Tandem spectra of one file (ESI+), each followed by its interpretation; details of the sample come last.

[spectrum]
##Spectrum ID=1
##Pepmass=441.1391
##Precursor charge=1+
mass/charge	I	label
241.0857	39	C15H13O3+
283.1290	87
285.1123	32	C17H17O4+
285.1445	45
289.1071	33	C16H17O5+
299.0906	39
313.1076	41	C18H17O5+
331.1171	35	C18H19O6+
359.1104	68
377.0857	47
377.1231	78	C19H21O8+ (CH2O2 + H2O lost)
387.1076	49	C20H19O8+ (3 H2O lost)
395.1343	41	C19H23O9+ (CH2O2 lost)
405.0812	38
405.1182	87	C20H21O9+ (2 H2O lost)
423.0908	51
423.1306	100
423.1773	33
-> Composition C20H25O11+; not identified further. RT 502 s.

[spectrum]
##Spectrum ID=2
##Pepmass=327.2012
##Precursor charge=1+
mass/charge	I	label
87.0441	4
89.0598	100	C4H9O2+
98.9842	13
107.0704	4
133.0860	86	C6H13O3+
173.0962	4
174.9922	5
177.1122	25	C8H17O4+
221.1383	4
235.0966	3
239.1490	5	C10H23O6+ (C4H8O2 lost)
263.0915	4
283.1755	5	C12H27O7+ (C2H4O lost)
291.0863	3
309.0966	3
327.2020	27	C14H31O8+ precursor
-> [M+H]+ of C14H30O8; a weak lead is heptaethylene glycol, OCCOCCOCCOCCOCCOCCOCCO or something close to it. RT 511 s.
Candidates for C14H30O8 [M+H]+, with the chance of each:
  0.14 heptaethylene glycol, OCCOCCOCCOCCOCCOCCOCCO
  0.86 not listed

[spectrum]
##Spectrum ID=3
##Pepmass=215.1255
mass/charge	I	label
81.0700	2	C6H9+
95.0857	2	C7H11+
97.0650	2	C6H9O+
99.0442	2	C5H7O2+
109.0649	4	C7H9O+
109.1013	5	C8H13+
111.0443	2
123.0806	7	C8H11O+ (CH9NaO3 lost)
127.0756	2	C7H11O2+ (C2H9NaO2 lost)
127.1119	18	C8H15O+ (CH5NaO3 lost)
137.0600	4
151.0756	4
155.0705	6
169.0861	11
179.0705	3
197.0814	3
197.1175	2
215.1258	100	C9H20NaO4+ precursor
-> Likely formula C9H20O4 ([M+Na]+, ion C9H20NaO4+). Likely class: Organooxygen compounds. This ion alone may not settle the call. RT 526 s.

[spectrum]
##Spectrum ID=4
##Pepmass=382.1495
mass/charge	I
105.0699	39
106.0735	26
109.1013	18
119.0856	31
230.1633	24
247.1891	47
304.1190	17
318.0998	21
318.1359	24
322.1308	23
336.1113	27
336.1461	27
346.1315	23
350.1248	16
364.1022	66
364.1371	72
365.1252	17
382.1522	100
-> Best ion formula, uncertain: C18H24NO8+. RT 538 s.

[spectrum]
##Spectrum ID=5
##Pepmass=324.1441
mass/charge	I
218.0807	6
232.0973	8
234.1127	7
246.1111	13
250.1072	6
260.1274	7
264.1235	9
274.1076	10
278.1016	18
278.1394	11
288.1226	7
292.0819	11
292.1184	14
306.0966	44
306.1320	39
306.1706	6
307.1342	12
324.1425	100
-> Likely formula C16H21NO6 ([M+H]+, ion C16H22NO6+). RT 554 s.

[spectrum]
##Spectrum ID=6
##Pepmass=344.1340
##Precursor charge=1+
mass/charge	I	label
95.0492	32	C6H7O+
155.0699	29	C8H11O3+
216.8154	50
216.8282	33
263.1285	31
268.1910	100
281.1018	42	C14H17O6+ (CH5NO2 lost)
291.0863	41	C15H15O6+ (2 H2O + NH3 lost)
291.1234	30
294.0970	32	C14H16NO6+ (CH6O2 lost)
308.1143	47
309.0973	99	C15H17O7+ (H2O + NH3 lost)
309.1332	51
312.1074	39	C14H18NO7+ (CH4O lost)
326.1221	86
326.1973	32
327.1082	88	C15H19O8+ (NH3 lost)
344.1290	59
-> Composition C15H22NO8+; not identified further. RT 557 s.

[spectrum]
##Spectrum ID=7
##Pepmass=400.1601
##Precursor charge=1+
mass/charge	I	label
245.0808	26
259.0959	25	C15H15O4+
319.1174	41	C17H19O6+ (CH7NO3 lost)
322.1284	28	C16H20NO6+ (C2H6O3 lost)
336.1142	22
336.1447	22	C17H22NO6+ (CH2O2 + H2O lost)
337.1280	46	C17H21O7+ (CH5NO2 lost)
347.1114	43
347.1476	22
354.1187	23	C16H20NO8+ (C2H6O lost)
364.1055	27
365.0861	45
365.1230	100	C18H21O8+ (H2O + NH3 lost)
368.1092	26
382.1123	57
382.1489	40	C18H24NO8+ (H2O lost)
383.0970	26
383.1343	61	C18H23O9+ (NH3 lost)
-> Best ion formula, uncertain: C18H26NO9+. RT 559 s.

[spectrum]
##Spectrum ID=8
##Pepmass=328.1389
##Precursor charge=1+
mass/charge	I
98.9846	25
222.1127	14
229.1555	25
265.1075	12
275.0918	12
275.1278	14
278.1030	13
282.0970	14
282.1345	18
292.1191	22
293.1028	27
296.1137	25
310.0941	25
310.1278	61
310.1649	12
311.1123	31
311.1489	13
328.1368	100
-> Losses from the precursor: NH3 to 311.1123, H2O to 310.1278, CH4O to 296.1137, H2O + NH3 to 293.1028. Tentative formulas, best first: C15H22NO7+ (52% of fragment height). If right, neutral C15H21NO7, [M+H]+. If C15H22NO7+: main product ions: 311.1123 C15H19O7+, 310.1278 C15H20NO6+, 296.1137 C14H18NO6+, 293.1028 C15H17O6+, 292.1191 C15H18NO5+, 282.1345 C14H20NO5+, 282.0970 C13H16NO6+, 278.1030 C14H16NO5+, 275.0918 C15H15O5+, 265.1075 C14H17O5+, 222.1127 C12H16NO3+. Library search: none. RT 577 s.

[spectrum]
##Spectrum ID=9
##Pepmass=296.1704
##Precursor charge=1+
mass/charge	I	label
87.0441	28	C4H7O2+
89.0598	46	C4H9O2+
103.0391	100	C4H7O3+
131.0704	42	C6H11O3+
133.0861	29	C6H13O3+
147.0652	15	C6H11O4+
175.0969	22	C8H15O4+
177.1124	25	C8H17O4+
191.0911	21	C8H15O5+
232.0962	15
250.1072	21
264.0854	15
264.1222	19
269.1592	24	C11H25O7+ (HCN lost)
278.1023	58
278.1381	38
279.1448	56	C12H23O7+ (NH3 lost)
296.1687	43	C12H26NO7+ precursor
-> [M+NH4]+ of C12H22O7; best candidate, uncertain: 1,4,7,10,13,16-hexaoxacyclooctadecan-2-one, O=C1COCCOCCOCCOCCOCCO1. RT 583 s.
Candidates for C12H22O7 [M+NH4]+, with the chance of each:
  0.62 1,4,7,10,13,16-hexaoxacyclooctadecan-2-one, O=C1COCCOCCOCCOCCOCCO1
  0.38 not listed

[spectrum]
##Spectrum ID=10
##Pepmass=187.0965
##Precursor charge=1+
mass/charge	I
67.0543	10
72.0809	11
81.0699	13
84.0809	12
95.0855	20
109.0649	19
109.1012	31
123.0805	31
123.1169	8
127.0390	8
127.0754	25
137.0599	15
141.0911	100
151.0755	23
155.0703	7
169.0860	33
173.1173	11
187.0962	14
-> Losses from the precursor: H2O to 169.0860, CH2O2 to 141.0911, C2H4O2 to 127.0754, CH2O2 + H2O to 123.0805. Fragments with one fitting formula: 155.0703 C8H11O3+, 141.0911 C8H13O2+, 127.0754 C7H11O2+, 127.0390 C6H7O3+, 123.0805 C8H11O+, 109.1012 C8H13+, 109.0649 C7H9O+, 95.0855 C7H11+, 84.0809 C5H10N+, 81.0699 C6H9+, 67.0543 C5H7+. Formula: undetermined. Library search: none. RT 585 s.

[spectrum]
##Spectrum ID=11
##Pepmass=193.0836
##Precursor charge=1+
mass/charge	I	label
59.0494	64	C3H7O+
93.0701	10	C7H9+
103.0390	11	C4H7O3+ (C5H7Na lost)
105.0700	11	C8H9+ (CH5NaO3 lost)
119.0856	13	C9H11+ (H3NaO3 lost)
133.0649	13	C9H9O+ (H5NaO2 lost)
133.1013	9
137.0597	8	C8H9O2+ (CH5NaO lost)
147.0805	18
147.1169	10
151.0756	20	C9H11O2+ (H3NaO lost)
165.0548	10
165.0912	14
175.0394	9
175.0754	14
175.1121	7
175.1481	12
193.0849	100	C9H14NaO3+ precursor
-> Likely formula C9H14O3 ([M+Na]+, ion C9H14NaO3+). This ion alone may not settle the call. RT 603 s.

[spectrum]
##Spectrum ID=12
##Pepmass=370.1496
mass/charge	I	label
217.2265	21
274.1081	20	C15H16NO4+ (C2H8O4 lost)
289.1078	21	C16H17O5+ (CH7NO3 lost)
292.1187	24	C15H18NO5+ (C2H6O3 lost)
306.1345	24	C16H20NO5+ (CH2O2 + H2O lost)
307.1182	23	C16H19O6+ (CH5NO2 lost)
310.1290	19	C15H20NO6+ (C2H4O2 lost)
320.1129	17	C16H18NO6+ (CH6O2 lost)
324.1096	22
324.1467	18
334.0952	21
334.1324	21
335.1131	39	C17H19O7+ (H2O + NH3 lost)
338.1225	30
352.1036	42
352.1372	50
353.1229	53	C17H21O8+ (NH3 lost)
370.1484	100	C17H24NO8+ precursor
-> Best ion formula, uncertain: C17H24NO8+. RT 619 s.

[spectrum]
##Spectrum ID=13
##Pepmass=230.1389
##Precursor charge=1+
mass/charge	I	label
95.0491	11	C6H7O+
99.0442	17	C5H7O2+
107.0856	13	C8H11+
109.0649	21	C7H9O+
113.0420	11
135.0806	13	C9H11O+ (C2H9NO3 lost)
149.0963	19	C10H13O+ (CH7NO3 lost)
153.0912	26	C9H13O2+ (C2H7NO2 lost)
155.0704	100	C8H11O3+ (C3H9NO lost)
170.1177	23	C9H16NO2+ (C2H4O2 lost)
172.1331	9	C9H18NO2+ (C2H2O2 lost)
177.0912	33	C11H13O2+ (2 H2O + NH3 lost)
195.1019	44	C11H15O3+ (H2O + NH3 lost)
198.0760	16
212.0831	9
213.1124	77	C11H17O4+ (NH3 lost)
216.1192	10
230.1388	14	C11H20NO4+ precursor
-> Composition C11H20NO4+; not identified further. A better scan would help confirm this. RT 620 s.

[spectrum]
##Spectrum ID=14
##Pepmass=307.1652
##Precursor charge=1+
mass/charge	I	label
159.0807	5	C11H11O+
201.0911	4	C13H13O2+
215.1076	6	C14H15O2+ (C2H8N2O2 lost)
217.1226	3	C14H17O2+ (C2H6N2O2 lost)
229.1331	3	C14H17N2O+ (C2H6O3 lost)
243.1016	4	C15H15O3+ (CH8N2O lost)
247.0956	3
247.1087	4	C13H15N2O3+ (C3H8O lost)
248.0914	4	C13H14NO4+ (C3H9N lost)
261.1105	6
261.1256	4
262.1073	5	C14H16NO4+ (C2H7N lost)
275.1032	5
275.1388	9	C15H19N2O3+ (CH4O lost)
289.1057	4
289.1188	7
289.1552	47	C16H21N2O3+ (H2O lost)
307.1654	100	C16H23N2O4+ precursor
-> Likely formula C16H22N2O4 ([M+H]+, ion C16H23N2O4+). RT 624 s.

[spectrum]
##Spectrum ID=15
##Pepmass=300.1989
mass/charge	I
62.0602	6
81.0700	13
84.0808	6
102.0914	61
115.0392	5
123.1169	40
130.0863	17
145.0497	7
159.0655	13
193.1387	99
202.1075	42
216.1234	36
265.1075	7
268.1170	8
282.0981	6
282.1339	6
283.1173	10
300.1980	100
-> Fragments with one fitting formula: 130.0863 C6H12NO2+, 123.1169 C9H15+, 102.0914 C5H12NO+, 84.0808 C5H10N+, 81.0700 C6H9+, 62.0602 C2H8NO+. Formula: undetermined. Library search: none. RT 630 s.

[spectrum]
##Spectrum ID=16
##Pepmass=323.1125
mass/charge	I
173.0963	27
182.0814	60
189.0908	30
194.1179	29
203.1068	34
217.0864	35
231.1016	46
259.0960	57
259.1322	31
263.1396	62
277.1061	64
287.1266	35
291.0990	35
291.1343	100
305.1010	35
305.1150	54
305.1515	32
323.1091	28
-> Likely formula C16H18O7 ([M+H]+, ion C16H19O7+). RT 631 s.

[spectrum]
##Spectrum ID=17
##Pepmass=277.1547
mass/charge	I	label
70.0653	100	C4H8N+
120.0810	9	C8H10N+
143.0858	7	C11H11+
161.0965	8	C11H13O+
175.0758	7	C11H11O2+
180.1021	24	C10H14NO2+ (C5H7NO lost)
189.0912	12	C12H13O2+ (C3H8N2O lost)
203.1066	10	C13H15O2+ (C2H6N2O lost)
213.0916	9	C14H13O2+ (CH8N2O lost)
217.0863	12	C13H13O3+ (C2H8N2 lost)
217.0979	8	C12H13N2O2+ (C3H8O lost)
231.1020	24	C14H15O3+ (CH6N2 lost)
231.1383	7
235.1695	38
259.0602	7
259.0941	12
259.1095	14
277.1555	100	C15H21N2O3+ precursor
-> [M+H]+ of C15H20N2O3; a weak lead is COC(=O)C(Cc1ccccc1)NC(=O)C1CCCN1 or something close to it. Likely class: Carboxylic acids and derivatives. RT 635 s.
Candidates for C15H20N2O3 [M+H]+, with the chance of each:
  0.37 COC(=O)C(Cc1ccccc1)NC(=O)C1CCCN1
  0.63 not listed

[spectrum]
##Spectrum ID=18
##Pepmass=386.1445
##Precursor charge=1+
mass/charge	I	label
70.0653	56
176.0920	51	C7H14NO4+
183.1489	36
305.1017	46	C16H17O6+ (CH7NO3 lost)
308.1142	44
323.1129	57	C16H19O7+ (CH5NO2 lost)
333.0968	40	C17H17O7+ (2 H2O + NH3 lost)
333.1329	77
336.1080	53	C16H18NO7+ (CH6O2 lost)
350.1272	51
351.1068	89	C17H19O8+ (H2O + NH3 lost)
351.1440	86
354.1184	57	C16H20NO8+ (CH4O lost)
368.1356	100
368.1689	31
369.1182	75	C17H21O9+ (NH3 lost)
369.1562	76
386.1407	55	C17H24NO9+ precursor
-> Composition C17H24NO9+; not identified further. RT 646 s.

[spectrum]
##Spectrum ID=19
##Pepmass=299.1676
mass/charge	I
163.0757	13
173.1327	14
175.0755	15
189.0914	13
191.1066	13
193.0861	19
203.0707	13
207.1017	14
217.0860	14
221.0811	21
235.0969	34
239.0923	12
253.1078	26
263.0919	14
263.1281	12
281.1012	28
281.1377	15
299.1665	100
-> Formula: undetermined. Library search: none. RT 656 s.

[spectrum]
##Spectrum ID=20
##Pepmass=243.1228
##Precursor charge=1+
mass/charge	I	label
95.0856	38	C7H11+
123.0805	50	C8H11O+
137.0962	61	C9H13O+
151.0755	59	C9H11O2+ (C3H8O3 lost)
165.0547	57	C9H9O3+ (C3H10O2 lost)
165.0912	100	C10H13O2+ (C2H6O3 lost)
167.0705	41	C9H11O3+ (C3H8O2 lost)
179.1068	60	C11H15O2+ (CH2O2 + H2O lost)
183.0656	40	C9H11O4+ (C3H8O lost)
183.1016	58	C10H15O3+ (C2H4O2 lost)
193.0500	37
193.0862	54	C11H13O3+ (CH6O2 lost)
207.1017	45	C12H15O3+ (2 H2O lost)
211.0604	61
225.0762	46
225.1124	68	C12H17O4+ (H2O lost)
225.1316	61
243.1232	48	C12H19O5+ precursor
-> Likely formula C12H18O5 ([M+H]+, ion C12H19O5+). RT 670 s.

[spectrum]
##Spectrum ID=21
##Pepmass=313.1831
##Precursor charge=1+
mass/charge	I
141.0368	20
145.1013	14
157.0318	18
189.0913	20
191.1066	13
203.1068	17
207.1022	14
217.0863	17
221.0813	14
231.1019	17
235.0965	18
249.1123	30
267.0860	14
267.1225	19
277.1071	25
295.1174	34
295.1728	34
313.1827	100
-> Losses from the precursor: H2O to 295.1728. Formula: undetermined. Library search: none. RT 672 s.

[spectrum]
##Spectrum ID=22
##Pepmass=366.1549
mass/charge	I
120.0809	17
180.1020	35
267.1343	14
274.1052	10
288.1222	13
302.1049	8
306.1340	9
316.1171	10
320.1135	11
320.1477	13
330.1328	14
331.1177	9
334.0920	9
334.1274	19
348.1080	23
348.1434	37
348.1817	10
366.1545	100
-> Likely formula C18H23NO7 ([M+H]+, ion C18H24NO7+). RT 695 s.

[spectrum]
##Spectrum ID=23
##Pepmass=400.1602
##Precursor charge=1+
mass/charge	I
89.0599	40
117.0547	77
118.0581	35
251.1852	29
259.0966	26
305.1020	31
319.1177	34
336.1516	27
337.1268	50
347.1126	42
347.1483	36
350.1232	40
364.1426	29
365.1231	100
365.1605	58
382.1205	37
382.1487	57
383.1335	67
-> Losses from the precursor: NH3 to 383.1335, H2O + NH3 to 365.1231. Tentative formulas, best first: C18H26NO9+ (52% of fragment height). If C18H26NO9+: peaks explained: 383.1335 C18H23O9+, 365.1231 C18H21O8+, 350.1232 C17H20NO7+, 347.1126 C18H19O7+, 319.1177 C17H19O6+, 305.1020 C16H17O6+, 259.0966 C15H15O4+, 117.0547 C5H9O3+, 89.0599 C4H9O2+. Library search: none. RT 707 s.

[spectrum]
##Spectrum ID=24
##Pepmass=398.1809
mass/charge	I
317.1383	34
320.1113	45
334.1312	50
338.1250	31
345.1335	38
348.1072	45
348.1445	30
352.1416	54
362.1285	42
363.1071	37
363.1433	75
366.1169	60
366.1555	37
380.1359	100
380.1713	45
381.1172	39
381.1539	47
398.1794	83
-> Best ion formula, uncertain: C19H28NO8+. RT 713 s.

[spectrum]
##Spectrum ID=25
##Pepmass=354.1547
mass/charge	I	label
276.0881	18
276.1216	18
290.1100	14
291.1226	16	C16H19O5+ (CH5NO2 lost)
294.0983	14	C14H16NO6+ (C3H8O lost)
294.1330	20	C15H20NO5+ (C2H4O2 lost)
304.0814	16
308.1190	16
318.0988	15
318.1389	17
319.1175	21	C17H19O6+ (H2O + NH3 lost)
322.0928	22
322.1283	41	C16H20NO6+ (CH4O lost)
336.1079	43
336.1429	51
336.1782	15
337.1278	27	C17H21O7+ (NH3 lost)
354.1541	100	C17H24NO7+ precursor
-> Composition C17H24NO7+; not identified further. RT 716 s.

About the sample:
Listed for the study as a whole: Synechococcus, environmental samples
Instrument: Q Exactive HF
Preparation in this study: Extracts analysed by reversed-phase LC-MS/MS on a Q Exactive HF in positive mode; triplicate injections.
Material: marine dissolved organic matter
Method: positive mode LC-MS/MS, Q Exactive HF
Title: DOM Interlab-LCMS 2021 - Lab24
Tags: InterLab Study, DOM
